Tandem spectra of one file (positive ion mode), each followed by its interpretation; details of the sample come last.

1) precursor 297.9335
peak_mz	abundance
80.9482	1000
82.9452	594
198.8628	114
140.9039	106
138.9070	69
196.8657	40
Reads as inorganic or metal-containing ion. It comes off at 0.6 min.

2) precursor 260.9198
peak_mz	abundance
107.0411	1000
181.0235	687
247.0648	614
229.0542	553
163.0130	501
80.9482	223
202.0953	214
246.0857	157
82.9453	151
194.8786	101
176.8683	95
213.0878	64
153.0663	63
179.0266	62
No formula scored well. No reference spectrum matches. It comes off at 0.8 min.

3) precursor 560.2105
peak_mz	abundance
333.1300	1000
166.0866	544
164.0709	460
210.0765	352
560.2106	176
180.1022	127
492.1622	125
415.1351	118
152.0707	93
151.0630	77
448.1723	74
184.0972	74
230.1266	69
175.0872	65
Low-mass fragments fit 166.0866 C9H12NO2+, 152.0707 C8H10NO2+. No formula scored well. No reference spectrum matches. It comes off at 0.9 min.

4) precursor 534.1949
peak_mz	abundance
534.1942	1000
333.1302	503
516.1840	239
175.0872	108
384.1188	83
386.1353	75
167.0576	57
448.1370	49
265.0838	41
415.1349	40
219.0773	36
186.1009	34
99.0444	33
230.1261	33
Mass differences fit H2O to 516.1840. Low-mass fragments fit 99.0444 C5H7O2+. No formula scored well. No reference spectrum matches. It comes off at 1.0 min.

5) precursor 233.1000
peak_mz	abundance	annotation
215.0895	1000	C8H16NaO5+
233.0997	958	C8H18NaO6+ (precursor)
Tentative composition C8H18NaO6+. Another ion of the same compound would help confirm this. It comes off at 1.2 min.

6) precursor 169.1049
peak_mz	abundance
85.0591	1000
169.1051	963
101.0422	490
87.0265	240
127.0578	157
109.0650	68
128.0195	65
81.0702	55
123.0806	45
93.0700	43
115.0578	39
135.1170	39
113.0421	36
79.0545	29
Composition C10H17S+; not identified further. A better scan would help confirm this. It comes off at 1.4 min.

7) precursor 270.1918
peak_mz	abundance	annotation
175.0970	1000	C8H15O4+
87.0443	869	C4H7O2+
103.0392	548	C4H7O3+
89.0600	533	C4H9O2+
107.0705	528	C4H11O3+
119.0706	223	C5H11O3+
253.1295	219
133.0862	191
235.1183	166
151.0970	148	C6H15O4+
193.1073	134	C8H17O5+
147.0656	125	C6H11O4+
191.0920	120
252.0850	96
Ion C11H28NO6+, likely [M+NH4]+ of C11H24O6; structure open. It comes off at 2.1 min.

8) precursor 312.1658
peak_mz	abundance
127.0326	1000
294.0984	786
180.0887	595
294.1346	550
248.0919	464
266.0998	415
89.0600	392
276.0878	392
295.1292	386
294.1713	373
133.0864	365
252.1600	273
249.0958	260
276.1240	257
Tentative composition C12H26NO8+. A better scan would help confirm this. It comes off at 2.2 min.

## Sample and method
Source given for the study: environmental samples
Instrument: Q Exactive
Material: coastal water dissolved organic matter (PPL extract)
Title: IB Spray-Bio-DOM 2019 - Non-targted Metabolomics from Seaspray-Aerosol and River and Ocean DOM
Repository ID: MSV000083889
